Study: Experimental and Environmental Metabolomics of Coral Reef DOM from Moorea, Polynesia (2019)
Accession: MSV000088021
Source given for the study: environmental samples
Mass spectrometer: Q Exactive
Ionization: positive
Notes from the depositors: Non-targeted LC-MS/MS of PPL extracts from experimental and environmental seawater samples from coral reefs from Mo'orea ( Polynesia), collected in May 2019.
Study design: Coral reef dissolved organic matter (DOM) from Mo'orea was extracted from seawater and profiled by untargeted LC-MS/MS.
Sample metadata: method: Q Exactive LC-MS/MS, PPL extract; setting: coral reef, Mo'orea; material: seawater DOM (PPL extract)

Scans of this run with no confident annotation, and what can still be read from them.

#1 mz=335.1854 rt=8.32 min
317.2124 999, 335.1858 572 precursor, 299.2017 523, 317.1757 511 C19H25O4+, 173.1326 453 C13H17+, 95.0856 437 C7H11+, 305.2114 436, 243.1382 406 C16H19O2+, 119.0855 362 C9H11+, 171.1169 356 C13H15+, 159.1168 336 C12H15+, 109.1013 334 C8H13+, 81.0701 334 C6H9+, 121.1012 334 C9H13+, 133.1013 332 C10H13+, 205.1225 329 C13H17O2+, 107.0855 325 C8H11+, 219.1378 308 C14H19O2+, 271.1704 299 C18H23O2+, 149.0963 289 C10H13O+, 145.1012 288 C11H13+, 93.0699 272 C7H9+
Which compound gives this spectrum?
Ion formula C19H27O5+; adduct and structure open. Confidence 1.00.

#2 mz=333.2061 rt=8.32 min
315.1959 999 C20H27O3+, 333.2065 997 precursor, 315.1592 602, 107.0857 564 C8H11+, 297.1851 558 C20H25O2+, 151.0755 543 C9H11O2+, 145.1013 507 C11H13+, 119.0857 494 C9H11+, 171.1166 472 C13H15+, 159.1170 471 C12H15+, 157.1013 438 C12H13+, 287.1645 432 C18H23O3+, 93.0701 430 C7H9+, 123.0806 428 C8H11O+, 105.0700 427 C8H9+, 121.1013 406 C9H13+, 95.0856 399 C7H11+, 109.1013 399 C8H13+, 133.1013 387 C10H13+, 81.0701 377 C6H9+, 109.0649 362 C7H9O+, 161.0965 356 C11H13O+
What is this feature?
Ion C20H29O4+, likely [M+H]+ of C20H28O4; structure open. Confidence 0.89.

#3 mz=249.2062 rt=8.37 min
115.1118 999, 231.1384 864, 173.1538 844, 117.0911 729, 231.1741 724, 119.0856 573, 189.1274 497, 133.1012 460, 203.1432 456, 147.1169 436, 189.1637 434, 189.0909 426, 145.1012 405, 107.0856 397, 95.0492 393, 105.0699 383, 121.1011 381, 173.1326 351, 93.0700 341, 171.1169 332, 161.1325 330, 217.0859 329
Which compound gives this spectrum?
Ion C13H29O4+, likely [M+H]+ of C13H28O4; structure open.

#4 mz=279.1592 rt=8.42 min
279.1603 999 precursor, 219.0572 964, 261.1490 732 C16H21O3+, 233.1538 486 C15H21O2+, 219.1384 438 C14H19O2+, 121.1013 396 C9H13+, 173.1326 367 C13H17+, 133.1013 342 C10H13+, 243.1384 285 C16H19O2+, 261.1852 284, 107.0856 278 C8H11+, 159.1170 274 C12H15+, 119.0857 269 C9H11+, 215.1432 265 C15H19O+, 201.1273 239 C14H17O+, 99.0441 238 C5H7O2+, 145.1013 234 C11H13+, 175.1119 223 C12H15O+, 95.0857 223 C7H11+, 105.0700 220 C8H9+, 187.1118 210 C13H15O+, 93.0701 203 C7H9+
Annotation?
Ion C16H23O4+, likely [M+H]+ of C16H22O4; structure open. Confidence 0.89.

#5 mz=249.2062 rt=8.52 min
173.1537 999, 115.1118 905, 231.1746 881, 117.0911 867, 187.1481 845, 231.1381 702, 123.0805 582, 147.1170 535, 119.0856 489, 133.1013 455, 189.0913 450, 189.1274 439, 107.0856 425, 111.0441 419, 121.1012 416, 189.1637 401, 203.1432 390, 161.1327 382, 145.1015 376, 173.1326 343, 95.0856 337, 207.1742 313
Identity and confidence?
Ion C13H29O4+, likely [M+H]+ of C13H28O4; structure open.

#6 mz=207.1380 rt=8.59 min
134.0683 999, 207.1382 635 precursor, 133.0649 494 C9H9O+, 100.0758 307, 149.0963 285 C10H13O+, 147.1170 263 C11H15+, 189.1273 238 C13H17O+, 119.0857 203 C9H11+, 123.0805 177 C8H11O+, 151.1119 169 C10H15O+, 151.0756 169 C9H11O2+, 101.0791 168, 121.0649 155 C8H9O+, 107.0857 149 C8H11+, 120.0526 146, 165.1276 135 C11H17O+, 133.1013 132 C10H13+, 105.0700 127 C8H9+, 147.0806 125 C10H11O+, 189.0912 122, 161.1326 120 C12H17+, 93.0700 109 C7H9+
What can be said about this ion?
Ion C13H19O2+, likely [M+H]+ of C13H18O2; structure open. Confidence 0.87.

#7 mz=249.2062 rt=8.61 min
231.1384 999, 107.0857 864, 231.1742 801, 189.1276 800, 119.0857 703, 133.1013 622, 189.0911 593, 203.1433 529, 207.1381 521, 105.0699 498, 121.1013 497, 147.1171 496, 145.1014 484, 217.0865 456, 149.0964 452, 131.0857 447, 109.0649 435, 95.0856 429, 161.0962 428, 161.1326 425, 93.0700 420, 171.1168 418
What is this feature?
Ion formula probably C13H29O4+. This scan alone may not settle the call.

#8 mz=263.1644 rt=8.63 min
263.1651 999 precursor, 245.1548 330, 163.1119 225 C11H15O+, 107.0856 197 C8H11+, 203.1433 187 C14H19O+, 99.0442 171 C5H7O2+, 125.0598 170 C7H9O2+, 145.1015 165 C11H13+, 121.1011 164 C9H13+, 217.1590 160 C15H21O+, 93.0700 156 C7H9+, 119.0856 144 C9H11+, 221.1537 139 C14H21O2+, 191.1069 137 C12H15O2+, 203.1068 132 C13H15O2+, 205.1224 130 C13H17O2+, 245.1181 128, 161.0963 126 C11H13O+, 131.0856 126 C10H11+, 159.1171 125 C12H15+, 157.1014 124 C12H13+, 133.1012 122 C10H13+
What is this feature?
Ion formula C16H23O3+; adduct and structure open. Confidence 1.00.

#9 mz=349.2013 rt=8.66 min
349.2019 999 precursor, 331.1919 907, 313.1812 646, 285.1860 562 C19H25O2+, 107.0857 443 C8H11+, 119.0856 429 C9H11+, 271.1705 389, 109.1013 389 C8H13+, 121.1013 377 C9H13+, 133.1014 343 C10H13+, 145.1012 332 C11H13+, 161.0964 328 C11H13O+, 159.1171 322 C12H15+, 303.1970 321, 157.1014 316 C12H13+, 95.0856 307 C7H11+, 171.1169 304 C13H15+, 109.0649 303 C7H9O+, 105.0701 302 C8H9+, 93.0701 295 C7H9+, 135.0807 292 C9H11O+, 229.1227 289 C15H17O2+
Identity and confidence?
Ion C20H29O5+, likely [M+H]+ of C20H28O5; structure open. Confidence 0.88.

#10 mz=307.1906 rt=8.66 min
307.1915 999 precursor, 289.2284 847, 289.1810 626 C18H25O3+, 271.1706 343, 107.0856 338 C8H11+, 119.0857 281 C9H11+, 159.1171 279 C12H15+, 145.1014 265 C11H13+, 109.1013 249 C8H13+, 173.1328 245 C13H17+, 95.0856 235 C7H11+, 243.1751 224 C17H23O+, 167.0706 224 C9H11O3+, 123.0804 220 C8H11O+, 93.0700 219 C7H9+, 261.1857 217 C17H25O2+, 121.1012 217 C9H13+, 105.0700 215 C8H9+, 229.1587 215 C16H21O+, 133.1012 214 C10H13+, 81.0701 207 C6H9+, 185.1326 203 C14H17+
Which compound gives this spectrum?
Ion formula C18H27O4+; adduct and structure open. Confidence 1.00.

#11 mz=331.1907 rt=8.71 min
331.1906 999 precursor, 229.1357 538, 313.1802 465 C20H25O3+, 303.1699 341, 107.0855 238 C8H11+, 285.1851 238 C19H25O2+, 119.0855 208 C9H11+, 295.1698 206 C20H23O2+, 133.1014 191 C10H13+, 271.1411 190, 81.0701 188 C6H9+, 157.1012 186 C12H13+, 171.1168 186 C13H15+, 145.1013 183 C11H13+, 95.0856 182 C7H11+, 131.0858 179 C10H11+, 93.0699 179 C7H9+, 183.1171 175 C14H15+, 105.0699 171 C8H9+, 253.1590 171 C18H21O+, 109.0650 169 C7H9O+, 161.0961 167 C11H13O+
Annotation?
Ion formula C20H27O4+; adduct and structure open. Confidence 1.00.

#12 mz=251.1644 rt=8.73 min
172.1415 999, 251.1655 515 precursor, 233.1539 460 C15H21O2+, 171.1381 256 C10H19O2+, 109.1013 208 C8H13+, 191.1432 191 C13H19O+, 173.1328 176 C13H17+, 205.1588 167 C14H21O+, 107.0856 164 C8H11+, 95.0856 160 C7H11+, 133.1013 152 C10H13+, 147.1170 147 C11H15+, 145.1014 138 C11H13+, 123.0805 136 C8H11O+, 121.1012 135 C9H13+, 131.0856 129 C10H11+, 81.0701 125 C6H9+, 175.1119 119 C12H15O+, 187.1484 111 C14H19+, 119.0857 111 C9H11+, 149.0963 101 C10H13O+, 93.0700 99 C7H9+
Which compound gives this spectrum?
Ion C15H23O3+, likely [M+H]+ of C15H22O3; structure open. Confidence 0.86.

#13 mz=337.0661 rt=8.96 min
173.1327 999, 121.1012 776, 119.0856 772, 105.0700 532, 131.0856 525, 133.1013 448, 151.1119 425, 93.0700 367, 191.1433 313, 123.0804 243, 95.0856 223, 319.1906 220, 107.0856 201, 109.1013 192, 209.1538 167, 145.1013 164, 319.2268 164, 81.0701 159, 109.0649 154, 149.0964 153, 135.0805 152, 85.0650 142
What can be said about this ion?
Small ions: 135.0805 C9H11O+, 133.1013 C10H13+, 131.0856 C10H11+, 123.0804 C8H11O+, 121.1012 C9H13+, 119.0856 C9H11+, 109.1013 C8H13+, 109.0649 C7H9O+, 107.0856 C8H11+, 105.0700 C8H9+, 95.0856 C7H11+, 93.0700 C7H9+, 85.0650 C5H9O+, 81.0701 C6H9+. Ranked ion formulas (unconfirmed): C14H18BrN4O+ (84% of fragment height).

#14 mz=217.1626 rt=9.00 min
217.1620 999 precursor, 77.0058 326 C2H5OS+, 199.1118 236, 97.1013 230 C7H13+, 157.1013 214, 111.1169 161 C8H15+, 83.0857 123 C6H11+, 91.0213 112 C3H7OS+, 85.1014 106 C6H13+, 105.0370 101 C4H9OS+, 171.1169 87, 119.0527 68 C5H11OS+, 175.1119 66, 143.0856 43, 159.1171 38, 133.0680 38 C6H13OS+, 95.0855 33 C7H11+, 199.1480 32, 185.0960 30, 109.1014 29 C8H13+, 200.1729 27, 189.1272 26
Identity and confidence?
Ion C12H25OS+, likely [M+H]+ of C12H24OS; structure open. This scan alone may not settle the call. Confidence 0.81.

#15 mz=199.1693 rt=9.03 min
199.1693 999 precursor, 81.0701 900 C6H9+, 163.1483 610 C12H19+, 107.0856 599 C8H11+, 95.0856 474 C7H11+, 121.1013 466 C9H13+, 123.1169 462 C9H15+, 109.1013 428 C8H13+, 93.0700 358 C7H9+, 158.1541 336, 85.0649 291 C5H9O+, 83.0857 247 C6H11+, 125.0024 238, 135.1168 199 C10H15+, 158.0030 181, 181.1586 180 C12H21O+, 106.9919 177, 137.1326 162 C10H17+, 99.0806 143 C6H11O+, 157.1014 138, 111.0805 132 C7H11O+, 79.0546 125 C6H7+
Identity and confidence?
Ion C12H23O2+, likely [M+H]+ of C12H22O2; structure open. Confidence 0.82.

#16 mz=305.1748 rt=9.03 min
305.1748 999 precursor, 287.2011 690, 287.1646 559 C18H23O3+, 107.0855 377 C8H11+, 259.1698 369 C17H23O2+, 159.1168 311 C12H15+, 119.0856 310 C9H11+, 133.1012 294 C10H13+, 245.1539 291 C16H21O2+, 121.1012 282 C9H13+, 145.1013 282 C11H13+, 135.0806 272 C9H11O+, 199.1695 257, 185.1324 243 C14H17+, 81.0701 242 C6H9+, 171.1171 240 C13H15+, 173.1327 237 C13H17+, 199.1485 221 C15H19+, 95.0856 220 C7H11+, 227.1437 220 C16H19O+, 241.1590 215 C17H21O+, 269.1538 215 C18H21O2+
Which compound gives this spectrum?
Ion formula C18H25O4+; adduct and structure open. Confidence 1.00.

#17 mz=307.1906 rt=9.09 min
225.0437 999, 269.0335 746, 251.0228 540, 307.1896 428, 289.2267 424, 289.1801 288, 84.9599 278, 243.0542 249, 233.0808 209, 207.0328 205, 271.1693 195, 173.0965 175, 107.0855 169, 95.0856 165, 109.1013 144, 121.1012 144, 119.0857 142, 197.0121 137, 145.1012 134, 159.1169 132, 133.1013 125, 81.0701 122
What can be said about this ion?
Ion formula probably C18H27O4+.

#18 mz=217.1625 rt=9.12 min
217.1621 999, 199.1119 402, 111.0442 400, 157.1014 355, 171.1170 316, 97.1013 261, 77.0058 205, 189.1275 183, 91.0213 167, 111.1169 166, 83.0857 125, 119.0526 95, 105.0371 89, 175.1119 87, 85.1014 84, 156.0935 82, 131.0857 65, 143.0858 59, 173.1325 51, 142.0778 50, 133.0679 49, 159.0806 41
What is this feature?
Ion formula probably C12H25OS+.

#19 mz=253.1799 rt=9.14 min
225.0953 999, 197.0640 774, 235.1694 662 C15H23O2+, 127.0755 656 C7H11O2+, 95.0492 581 C6H7O+, 196.0605 414, 107.0856 390 C8H11+, 217.1587 357 C15H21O+, 95.0856 317 C7H11+, 121.1013 307 C9H13+, 119.0857 297 C9H11+, 133.1013 292 C10H13+, 109.1014 273 C8H13+, 81.0701 244 C6H9+, 175.1483 234 C13H19+, 147.1170 234 C11H15+, 207.1381 217 C13H19O2+, 175.1118 216 C12H15O+, 93.0699 211 C7H9+, 159.1171 203 C12H15+, 135.1169 202 C10H15+, 235.1322 197
Annotation?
Ion C15H25O3+, likely [M+H]+ of C15H24O3; structure open. Confidence 0.84.

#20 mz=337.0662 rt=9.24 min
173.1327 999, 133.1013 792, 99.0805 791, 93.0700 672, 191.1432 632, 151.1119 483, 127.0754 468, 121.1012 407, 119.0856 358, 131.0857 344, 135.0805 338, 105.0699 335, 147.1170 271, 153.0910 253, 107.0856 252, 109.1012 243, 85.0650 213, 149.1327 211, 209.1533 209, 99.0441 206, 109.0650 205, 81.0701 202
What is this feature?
Small ions: 135.0805 C9H11O+, 133.1013 C10H13+, 131.0857 C10H11+, 127.0754 C7H11O2+, 121.1012 C9H13+, 119.0856 C9H11+, 109.1012 C8H13+, 109.0650 C7H9O+, 107.0856 C8H11+, 105.0699 C8H9+, 99.0805 C6H11O+, 99.0441 C5H7O2+, 93.0700 C7H9+, 85.0650 C5H9O+, 81.0701 C6H9+.

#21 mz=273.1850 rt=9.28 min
273.1850 999 precursor, 255.1382 441, 213.1278 237 C15H17O+, 231.1747 226 C16H23O+, 255.1744 226 C18H23O+, 171.1170 225 C13H15+, 215.1433 215 C15H19O+, 213.1640 199 C16H21+, 200.1002 198, 157.1012 197 C12H13+, 133.1010 191 C10H13+, 121.1012 182 C9H13+, 107.0856 181 C8H11+, 119.0855 171 C9H11+, 95.0857 167 C7H11+, 191.1068 159 C12H15O2+, 159.1168 154 C12H15+, 145.1013 153 C11H13+, 181.1224 153 C11H17O2+, 199.1120 150 C14H15O+, 175.1118 147 C12H15O+, 81.0701 144 C6H9+
Best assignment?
Ion formula C18H25O2+; adduct and structure open. Confidence 0.95.

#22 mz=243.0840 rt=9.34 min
226.0813 999 C15H14S+•, 243.0837 773 precursor, 225.1280 148, 197.1325 120, 183.1168 117 C14H15+, 211.0564 111, 201.1275 84, 215.1435 64, 81.0713 63, 95.0868 62, 169.1022 58 C13H13+, 127.0754 43, 207.1175 43, 155.0857 42 C12H11+, 109.1025 37, 123.1170 34, 185.0967 33, 157.1013 33, 143.0855 32, 123.0805 32, 170.0894 32, 173.0962 30
Best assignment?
Ion C15H15OS+, likely [M+H]+ of C15H14OS; structure open. This scan alone may not settle the call. Confidence 0.84.
Candidates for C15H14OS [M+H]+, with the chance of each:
9,9-dimethylthioxanthene 10-oxide, CC1(C)c2ccccc2S(=O)c2ccccc21 0.08
2,7-dimethyl-9H-thioxanthene 10-oxide, Cc1ccc2c(c1)Cc1cc(C)ccc1S2=O 0.06
2-ethyl-8-methyldibenzothiophene 5-oxide, CCc1ccc2c(c1)-c1cc(C)ccc1S2=O 0.03
1,2-dimethyl-9H-thioxanthene 10-oxide, Cc1ccc2c(c1C)Cc1ccccc1S2=O 0.03
not listed 0.80
